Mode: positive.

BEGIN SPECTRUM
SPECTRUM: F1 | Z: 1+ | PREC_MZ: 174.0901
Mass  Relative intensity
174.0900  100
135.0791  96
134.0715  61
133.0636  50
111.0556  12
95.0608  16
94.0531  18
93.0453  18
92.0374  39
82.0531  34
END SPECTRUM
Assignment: Low-mass fragments fit 134.0715 C7H8N3+. No formula scored well. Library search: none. Retention time: 6.5 min.

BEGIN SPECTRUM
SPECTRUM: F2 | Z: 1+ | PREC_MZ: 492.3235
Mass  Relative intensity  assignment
476.3027  8
475.2978  15  C28H44O4P+ (NH3 lost)
420.2386  13
419.2339  45  C24H36O4P+ (C4H11N lost)
364.1748  27
363.1715  100  C20H28O4P+
308.1181  11  C16H21O4P+•
307.1090  64  C16H20O4P+
252.0545  6
251.0464  40  C12H12O4P+
END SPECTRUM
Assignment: Tentatively bis(2,4-ditert-butylphenyl) hydrogen phosphate, CC(C)(C)c1ccc(OP(=O)(O)Oc2ccc(C(C)(C)C)cc2C(C)(C)C)c(C(C)(C)C)c1 (C28H43O4P, [M+NH4]+). Class: Organic phosphoric acids and derivatives. Retention time: 6.6 min.
Ranked candidates for C28H43O4P [M+NH4]+: 63% bis(2,4-ditert-butylphenyl) hydrogen phosphate, CC(C)(C)c1ccc(OP(=O)(O)Oc2ccc(C(C)(C)C)cc2C(C)(C)C)c(C(C)(C)C)c1; 4% bis(2,6-ditert-butylphenyl) hydrogen phosphate, CC(C)(C)c1cccc(C(C)(C)C)c1OP(=O)(O)Oc1c(C(C)(C)C)cccc1C(C)(C)C; 3% bis(3,5-ditert-butylphenyl) hydrogen phosphate, CC(C)(C)c1cc(OP(=O)(O)Oc2cc(C(C)(C)C)cc(C(C)(C)C)c2)cc(C(C)(C)C)c1; 30% something else

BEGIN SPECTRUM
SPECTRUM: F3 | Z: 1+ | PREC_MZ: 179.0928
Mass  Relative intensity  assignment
179.0927  20  C8H11N4O+ precursor
139.0978  10
138.1024  16
137.0822  100  C6H9N4+ (C2H2O lost)
136.0870  17  C7H10N3+ (HNCO lost)
116.9722  8
112.0873  10  C5H10N3+ (C3HNO lost)
110.0716  15  C5H8N3+ (C3H3NO lost)
97.0764  9  C5H9N2+ (C3H2N2O lost)
95.0608  23  C5H7N2+ (C3H4N2O lost)
END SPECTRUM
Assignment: C8H11N4O+; most likely C8H10N4O as [M+H]+. No structure assigned. Retention time: 6.6 min.

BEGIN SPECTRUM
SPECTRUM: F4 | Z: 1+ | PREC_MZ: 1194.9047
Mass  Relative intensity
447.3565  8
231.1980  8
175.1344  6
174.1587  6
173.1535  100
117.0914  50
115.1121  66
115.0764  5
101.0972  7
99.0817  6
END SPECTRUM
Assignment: Low-mass fragments fit 117.0914 C6H13O2+, 115.1121 C7H15O+. No formula scored well. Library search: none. Retention time: 6.6 min.

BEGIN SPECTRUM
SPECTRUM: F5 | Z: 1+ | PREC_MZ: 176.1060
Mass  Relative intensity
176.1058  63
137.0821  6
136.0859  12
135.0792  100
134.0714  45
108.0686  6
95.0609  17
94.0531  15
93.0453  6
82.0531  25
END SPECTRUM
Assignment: Low-mass fragments fit 137.0821 C6H9N4+, 134.0714 C7H8N3+. No formula scored well. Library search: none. Retention time: 6.6 min.

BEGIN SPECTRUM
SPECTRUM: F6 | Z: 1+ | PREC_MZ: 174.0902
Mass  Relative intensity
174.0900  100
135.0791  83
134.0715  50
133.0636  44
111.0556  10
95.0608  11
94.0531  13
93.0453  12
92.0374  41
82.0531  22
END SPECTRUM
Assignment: Low-mass fragments fit 134.0715 C7H8N3+. No formula scored well. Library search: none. Retention time: 6.7 min.

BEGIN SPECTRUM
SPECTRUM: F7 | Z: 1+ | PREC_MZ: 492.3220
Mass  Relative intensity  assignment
475.2960  17  C28H44O4P+ (NH3 lost)
420.2443  14  C24H37O4P+•
419.2338  46  C24H36O4P+ (C4H11N lost)
364.1739  28
363.1715  100  C20H28O4P+
334.8105  10
308.1176  14  C16H21O4P+•
307.1096  55  C16H20O4P+
252.0524  9
251.0465  46  C12H12O4P+
END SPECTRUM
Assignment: Tentatively bis(2,4-ditert-butylphenyl) hydrogen phosphate, CC(C)(C)c1ccc(OP(=O)(O)Oc2ccc(C(C)(C)C)cc2C(C)(C)C)c(C(C)(C)C)c1 (C28H43O4P, [M+NH4]+). Class: Organic phosphoric acids and derivatives. Retention time: 6.7 min.
Ranked candidates for C28H43O4P [M+NH4]+: 63% bis(2,4-ditert-butylphenyl) hydrogen phosphate, CC(C)(C)c1ccc(OP(=O)(O)Oc2ccc(C(C)(C)C)cc2C(C)(C)C)c(C(C)(C)C)c1; 4% bis(2,6-ditert-butylphenyl) hydrogen phosphate, CC(C)(C)c1cccc(C(C)(C)C)c1OP(=O)(O)Oc1c(C(C)(C)C)cccc1C(C)(C)C; 3% bis(3,5-ditert-butylphenyl) hydrogen phosphate, CC(C)(C)c1cc(OP(=O)(O)Oc2cc(C(C)(C)C)cc(C(C)(C)C)c2)cc(C(C)(C)C)c1; 30% something else

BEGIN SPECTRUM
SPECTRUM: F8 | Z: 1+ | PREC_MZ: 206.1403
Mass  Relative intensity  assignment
206.1399  91  C10H16N5+ precursor
165.1133  78  C8H13N4+ (C2H3N lost)
164.0953  61
163.0976  57  C8H11N4+ (C2H5N lost)
149.0232  50
148.0869  54  C8H10N3+ (C2H6N2 lost)
137.0820  100  C6H9N4+ (C4H7N lost)
122.0715  50  C6H8N3+ (C4H8N2 lost)
115.9644  64
112.0872  50  C5H10N3+ (C5H6N2 lost)
END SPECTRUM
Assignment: Tentative composition C10H16N5+. Retention time: 6.7 min.

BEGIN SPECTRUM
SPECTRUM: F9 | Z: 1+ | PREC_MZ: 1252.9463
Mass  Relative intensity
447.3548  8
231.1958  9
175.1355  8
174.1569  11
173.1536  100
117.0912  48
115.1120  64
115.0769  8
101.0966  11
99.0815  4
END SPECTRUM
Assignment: Low-mass fragments fit 117.0912 C6H13O2+, 115.1120 C7H15O+, 101.0966 C6H13O+. No formula scored well. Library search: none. Retention time: 6.8 min.

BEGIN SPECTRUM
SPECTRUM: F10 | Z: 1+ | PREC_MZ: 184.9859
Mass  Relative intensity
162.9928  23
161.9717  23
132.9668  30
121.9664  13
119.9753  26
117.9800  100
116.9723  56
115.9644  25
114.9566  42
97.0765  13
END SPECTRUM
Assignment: Likely inorganic or metal-containing ion. Retention time: 6.8 min.

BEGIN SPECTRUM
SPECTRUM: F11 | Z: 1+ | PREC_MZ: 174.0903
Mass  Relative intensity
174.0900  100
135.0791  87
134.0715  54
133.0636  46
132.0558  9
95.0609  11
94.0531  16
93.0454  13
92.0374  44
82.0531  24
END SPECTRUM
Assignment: Low-mass fragments fit 134.0715 C7H8N3+, 132.0558 C7H6N3+. No formula scored well. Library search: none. Retention time: 6.8 min.

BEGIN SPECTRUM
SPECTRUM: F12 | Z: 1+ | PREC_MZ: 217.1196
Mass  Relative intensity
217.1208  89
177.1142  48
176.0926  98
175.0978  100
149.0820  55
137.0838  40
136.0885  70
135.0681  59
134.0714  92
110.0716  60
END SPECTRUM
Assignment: Tentative composition C10H13N6+. This scan alone may not settle the call. Retention time: 6.8 min.

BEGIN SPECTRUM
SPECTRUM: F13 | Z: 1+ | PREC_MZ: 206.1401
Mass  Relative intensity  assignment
206.1399  100  C10H16N5+ precursor
189.1133  49  C10H13N4+ (NH3 lost)
179.0931  47
165.1134  74  C8H13N4+ (C2H3N lost)
164.0954  62
163.0977  52  C8H11N4+ (C2H5N lost)
148.0868  50  C8H10N3+ (C2H6N2 lost)
137.0823  94  C6H9N4+ (C4H7N lost)
124.0872  49  C6H10N3+ (C4H6N2 lost)
115.9643  59
END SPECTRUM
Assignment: Tentative composition C10H16N5+. Retention time: 6.8 min.

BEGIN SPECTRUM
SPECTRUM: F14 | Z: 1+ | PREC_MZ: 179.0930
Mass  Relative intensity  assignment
179.0928  21  C8H11N4O+ precursor
139.0977  10
138.1024  19
137.0822  100  C6H9N4+ (C2H2O lost)
136.0870  20  C7H10N3+ (HNCO lost)
122.0715  9  C6H8N3+ (C2H3NO lost)
112.0872  12  C5H10N3+ (C3HNO lost)
110.0717  16  C5H8N3+ (C3H3NO lost)
97.0765  11  C5H9N2+ (C3H2N2O lost)
95.0609  23  C5H7N2+ (C3H4N2O lost)
END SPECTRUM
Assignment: C8H11N4O+; most likely C8H10N4O as [M+H]+. No structure assigned. Retention time: 6.8 min.

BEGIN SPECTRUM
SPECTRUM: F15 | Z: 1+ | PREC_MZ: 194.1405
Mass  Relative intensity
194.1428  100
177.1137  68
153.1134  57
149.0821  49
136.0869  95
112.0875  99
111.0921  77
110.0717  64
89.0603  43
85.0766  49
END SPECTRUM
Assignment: Losses from the precursor: NH3 to 177.1137, C2H7N to 149.0821. Candidate ion formulas, none certain: C9H16N5+, score 0.82. Under C9H16N5+: assigned ions: 153.1134 C7H13N4+, 149.0821 C7H9N4+, 136.0869 C7H10N3+, 112.0875 C5H10N3+, 111.0921 C6H11N2+, 110.0717 C5H8N3+, 85.0766 C4H9N2+. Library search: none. Retention time: 6.9 min.

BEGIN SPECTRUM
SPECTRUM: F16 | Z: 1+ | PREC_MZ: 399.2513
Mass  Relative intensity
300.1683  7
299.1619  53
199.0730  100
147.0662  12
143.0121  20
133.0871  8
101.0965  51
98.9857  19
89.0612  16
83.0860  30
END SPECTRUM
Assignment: Low-mass fragments fit 101.0965 C6H13O+, 83.0860 C6H11+. No formula scored well. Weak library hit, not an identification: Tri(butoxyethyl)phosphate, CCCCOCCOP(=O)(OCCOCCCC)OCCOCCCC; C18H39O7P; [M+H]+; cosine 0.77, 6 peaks. Retention time: 6.9 min.

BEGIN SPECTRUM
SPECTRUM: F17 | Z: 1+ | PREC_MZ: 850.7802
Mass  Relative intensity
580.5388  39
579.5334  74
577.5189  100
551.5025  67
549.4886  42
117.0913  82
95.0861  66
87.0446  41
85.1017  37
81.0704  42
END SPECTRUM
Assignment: Tentative composition C53H102NO6+. What was isolated is the M+2 isotope of that ion. Retention time: 6.9 min.

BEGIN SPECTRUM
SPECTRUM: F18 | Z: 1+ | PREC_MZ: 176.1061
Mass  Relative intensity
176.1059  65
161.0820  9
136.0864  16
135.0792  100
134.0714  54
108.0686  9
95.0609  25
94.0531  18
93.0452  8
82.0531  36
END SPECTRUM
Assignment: Low-mass fragments fit 136.0864 C7H10N3+, 134.0714 C7H8N3+. No formula scored well. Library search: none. Retention time: 6.9 min.

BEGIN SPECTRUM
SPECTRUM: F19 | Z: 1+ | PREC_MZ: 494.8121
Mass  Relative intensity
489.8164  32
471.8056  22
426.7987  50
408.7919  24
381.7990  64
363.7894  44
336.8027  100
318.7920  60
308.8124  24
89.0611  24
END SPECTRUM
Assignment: Likely inorganic or metal-containing ion. Retention time: 6.9 min.

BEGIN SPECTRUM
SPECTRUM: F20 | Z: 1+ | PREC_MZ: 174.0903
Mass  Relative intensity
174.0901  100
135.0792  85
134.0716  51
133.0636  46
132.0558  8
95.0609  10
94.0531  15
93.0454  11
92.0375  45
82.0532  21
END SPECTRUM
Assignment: Low-mass fragments fit 134.0716 C7H8N3+, 132.0558 C7H6N3+. No formula scored well. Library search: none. Retention time: 6.9 min.

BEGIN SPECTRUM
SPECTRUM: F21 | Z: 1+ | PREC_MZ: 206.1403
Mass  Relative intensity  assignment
206.1397  74  C10H16N5+ precursor
179.0927  46
165.1135  65  C8H13N4+ (C2H3N lost)
164.0954  52
149.0233  47
148.0870  52  C8H10N3+ (C2H6N2 lost)
137.0823  100  C6H9N4+ (C4H7N lost)
124.0873  47  C6H10N3+ (C4H6N2 lost)
115.9643  60
112.0873  43  C5H10N3+ (C5H6N2 lost)
END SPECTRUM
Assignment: Tentative composition C10H16N5+. Retention time: 6.9 min.

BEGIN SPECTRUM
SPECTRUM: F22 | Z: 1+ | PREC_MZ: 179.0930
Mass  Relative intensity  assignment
179.0928  21  C8H11N4O+ precursor
139.0977  9
138.1024  14
137.0822  100  C6H9N4+ (C2H2O lost)
136.0870  12  C7H10N3+ (HNCO lost)
116.9722  9
112.0873  8  C5H10N3+ (C3HNO lost)
110.0716  13  C5H8N3+ (C3H3NO lost)
97.0765  9  C5H9N2+ (C3H2N2O lost)
95.0609  24  C5H7N2+ (C3H4N2O lost)
END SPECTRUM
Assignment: C8H11N4O+; most likely C8H10N4O as [M+H]+. No structure assigned. Retention time: 6.9 min.

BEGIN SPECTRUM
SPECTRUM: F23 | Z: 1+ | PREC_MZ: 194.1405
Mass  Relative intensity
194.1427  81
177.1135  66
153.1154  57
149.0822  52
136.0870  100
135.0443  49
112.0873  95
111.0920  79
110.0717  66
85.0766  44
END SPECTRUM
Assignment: Losses from the precursor: NH3 to 177.1135, C2H7N to 149.0822. Candidate ion formulas, none certain: C9H16N5+, score 0.77. Under C9H16N5+: fragment formulas: 149.0822 C7H9N4+, 136.0870 C7H10N3+, 112.0873 C5H10N3+, 111.0920 C6H11N2+, 110.0717 C5H8N3+, 85.0766 C4H9N2+. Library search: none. Retention time: 7.0 min.

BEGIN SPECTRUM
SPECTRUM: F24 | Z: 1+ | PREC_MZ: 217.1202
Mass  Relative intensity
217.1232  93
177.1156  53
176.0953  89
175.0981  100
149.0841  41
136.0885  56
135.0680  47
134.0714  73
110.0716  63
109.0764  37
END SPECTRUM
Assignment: Low-mass fragments fit 134.0714 C7H8N3+, 109.0764 C6H9N2+. No formula scored well. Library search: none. Retention time: 7.0 min.

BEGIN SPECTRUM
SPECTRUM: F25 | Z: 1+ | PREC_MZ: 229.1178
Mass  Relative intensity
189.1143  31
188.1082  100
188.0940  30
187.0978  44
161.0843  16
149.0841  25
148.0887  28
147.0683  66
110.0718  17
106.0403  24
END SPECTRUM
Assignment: No formula scored well. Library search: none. Retention time: 7.0 min.

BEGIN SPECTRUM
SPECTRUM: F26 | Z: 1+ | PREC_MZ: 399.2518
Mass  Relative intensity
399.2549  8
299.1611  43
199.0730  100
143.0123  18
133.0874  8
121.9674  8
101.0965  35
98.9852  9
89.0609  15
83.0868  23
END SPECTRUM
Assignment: Low-mass fragments fit 101.0965 C6H13O+. Candidate ion formulas, none certain: C18H40O7P+, score 0.14. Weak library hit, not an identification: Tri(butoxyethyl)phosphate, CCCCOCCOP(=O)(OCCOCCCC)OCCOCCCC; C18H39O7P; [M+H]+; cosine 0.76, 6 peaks. Retention time: 7.0 min.

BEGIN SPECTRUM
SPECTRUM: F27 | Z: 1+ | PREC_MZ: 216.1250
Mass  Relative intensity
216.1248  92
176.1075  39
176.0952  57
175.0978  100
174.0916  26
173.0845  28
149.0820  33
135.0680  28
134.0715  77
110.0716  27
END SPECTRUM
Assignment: Tentative composition C11H14N5+. The call may need more than this one scan. Retention time: 7.0 min.

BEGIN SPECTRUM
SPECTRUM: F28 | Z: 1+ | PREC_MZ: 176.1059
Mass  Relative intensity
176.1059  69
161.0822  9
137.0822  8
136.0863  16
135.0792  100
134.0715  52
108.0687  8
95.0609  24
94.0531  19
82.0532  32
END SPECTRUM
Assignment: Low-mass fragments fit 161.0822 C8H9N4+, 137.0822 C6H9N4+, 136.0863 C7H10N3+, 134.0715 C7H8N3+. No formula scored well. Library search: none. Retention time: 7.0 min.

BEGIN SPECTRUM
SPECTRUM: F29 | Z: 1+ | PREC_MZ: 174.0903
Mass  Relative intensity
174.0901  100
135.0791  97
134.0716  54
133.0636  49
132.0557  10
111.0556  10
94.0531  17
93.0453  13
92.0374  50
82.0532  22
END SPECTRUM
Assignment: Low-mass fragments fit 134.0716 C7H8N3+, 132.0557 C7H6N3+. No formula scored well. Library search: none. Retention time: 7.0 min.

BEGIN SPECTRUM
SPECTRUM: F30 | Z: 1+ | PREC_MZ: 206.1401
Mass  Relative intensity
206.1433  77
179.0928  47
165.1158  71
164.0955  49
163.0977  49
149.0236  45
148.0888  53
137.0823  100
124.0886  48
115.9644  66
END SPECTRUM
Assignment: Low-mass fragments fit 137.0823 C6H9N4+. No formula scored well. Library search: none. Retention time: 7.0 min.

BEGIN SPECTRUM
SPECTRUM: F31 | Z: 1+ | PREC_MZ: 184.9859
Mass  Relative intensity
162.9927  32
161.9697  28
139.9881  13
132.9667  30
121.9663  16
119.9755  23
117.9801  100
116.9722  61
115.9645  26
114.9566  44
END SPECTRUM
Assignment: Likely inorganic or metal-containing ion. Retention time: 7.0 min.

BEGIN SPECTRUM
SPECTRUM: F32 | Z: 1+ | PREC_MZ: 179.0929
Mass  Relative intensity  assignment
179.0929  21  C8H11N4O+ precursor
139.0977  9
138.1024  16
137.0822  100  C6H9N4+ (C2H2O lost)
136.0870  17  C7H10N3+ (HNCO lost)
116.9722  10
112.0873  11  C5H10N3+ (C3HNO lost)
110.0716  15  C5H8N3+ (C3H3NO lost)
97.0765  11  C5H9N2+ (C3H2N2O lost)
95.0609  23  C5H7N2+ (C3H4N2O lost)
END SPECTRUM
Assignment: C8H11N4O+; most likely C8H10N4O as [M+H]+. No structure assigned. Retention time: 7.1 min.

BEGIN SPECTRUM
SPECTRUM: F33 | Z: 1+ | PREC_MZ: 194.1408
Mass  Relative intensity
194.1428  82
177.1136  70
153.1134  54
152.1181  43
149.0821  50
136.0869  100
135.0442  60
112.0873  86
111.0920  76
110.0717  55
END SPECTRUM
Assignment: Losses from the precursor: NH3 to 177.1136, C2H7N to 149.0821. Candidate ion formulas, none certain: C9H16N5+, score 0.65. Under C9H16N5+: fragments: 153.1134 C7H13N4+, 152.1181 C8H14N3+, 149.0821 C7H9N4+, 136.0869 C7H10N3+, 112.0873 C5H10N3+, 111.0920 C6H11N2+, 110.0717 C5H8N3+. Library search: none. Retention time: 7.1 min.

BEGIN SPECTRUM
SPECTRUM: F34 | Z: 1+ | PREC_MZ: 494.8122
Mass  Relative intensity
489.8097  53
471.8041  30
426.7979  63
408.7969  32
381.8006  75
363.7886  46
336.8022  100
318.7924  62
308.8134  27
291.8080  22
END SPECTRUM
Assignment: Likely inorganic or metal-containing ion. Retention time: 7.1 min.

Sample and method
Source given for the study: environmental samples
MS platform: Q Exactive
Preparation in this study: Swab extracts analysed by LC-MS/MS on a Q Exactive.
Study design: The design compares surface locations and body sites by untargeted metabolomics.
Area: Driver
Material: car surface swab
Data set: MS Human habitat Group 3
